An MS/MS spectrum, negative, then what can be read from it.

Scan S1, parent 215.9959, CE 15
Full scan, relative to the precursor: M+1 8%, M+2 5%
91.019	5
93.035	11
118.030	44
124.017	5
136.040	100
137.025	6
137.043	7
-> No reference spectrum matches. Tentative formulas, best first: C7H6NO5S- 0.88. The first would be C7H7NO5S as [M-H]-. Under C7H6NO5S-: fragment formulas: 137.025 C7H5O3-, 136.040 C7H6NO2-, 118.030 C7H4NO-, 93.035 C6H5O-. Precursor loses SO3 to 136.040. It comes off at 2.0 min.

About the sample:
Mass spectrometer: Waters SYNAPT G2-S
